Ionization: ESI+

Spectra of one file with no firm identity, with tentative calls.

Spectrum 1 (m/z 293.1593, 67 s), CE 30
strong (>30%): 168.1019 143.0703 [C7H11O3+] 103.0390 [C4H7O3+] 89.0598 [C4H9O2+] 87.0441 [C4H7O2+] 71.0492 [C4H7O+]
medium (5-30%): 293.1573 [C13H25O7+ (precursor)] 275.2001 275.1650 275.1252 226.8521 207.1227 [C9H19O5+ (loss of C4H6O2)] 204.0737 203.0703 197.0807 [C10H13O4+ (loss of C3H12O3)] 147.0653 [C6H11O4+] 145.1012 [C11H13+] 133.0859 [C6H13O3+] 131.0706 [C6H11O3+] 129.0909 [C7H13O2+] 115.0755 [C6H11O2+] 108.0808 103.0754 [C5H11O2+] 93.0700 [C7H9+] 85.0649 [C5H9O+] 81.0701 [C6H9+] 73.0285 [C3H5O2+] 59.0492 [C3H7O+]
Interpretation: Tentative composition C13H25O7+. (p = 0.61)

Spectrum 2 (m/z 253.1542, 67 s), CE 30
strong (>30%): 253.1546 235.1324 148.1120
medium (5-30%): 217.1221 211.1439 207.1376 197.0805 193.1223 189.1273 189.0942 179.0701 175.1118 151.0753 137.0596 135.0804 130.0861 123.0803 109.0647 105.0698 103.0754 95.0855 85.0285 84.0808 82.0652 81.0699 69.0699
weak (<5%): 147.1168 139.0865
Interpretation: Losses from the precursor: C2H2O to 211.1439. By mass alone: 151.0753 C9H11O2+, 148.1120 C10H14N+, 147.1168 C11H15+, 139.0865 C7H11N2O+, 137.0596 C8H9O2+, 135.0804 C9H11O+, 130.0861 C6H12NO2+, 123.0803 C8H11O+, 109.0647 C7H9O+, 105.0698 C8H9+, 103.0754 C5H11O2+, 95.0855 C7H11+, 85.0285 C4H5O2+, 84.0808 C5H10N+, 82.0652 C5H8N+, 81.0699 C6H9+, 69.0699 C5H9+.

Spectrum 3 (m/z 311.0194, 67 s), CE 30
strong (>30%): 311.0196 [C11H12NaO7S+ (precursor)] 231.0626 [C11H12NaO4+ (loss of SO3)] 85.0285 [C4H5O2+]
medium (5-30%): 86.0318
weak (<5%): 252.1312 237.1126 226.8495 226.8446 209.1168 130.0500 122.1045 121.1011 93.0699 81.0700 79.0543 60.0808
Interpretation: Tentative composition C11H12NaO7S+. (p = 0.53)
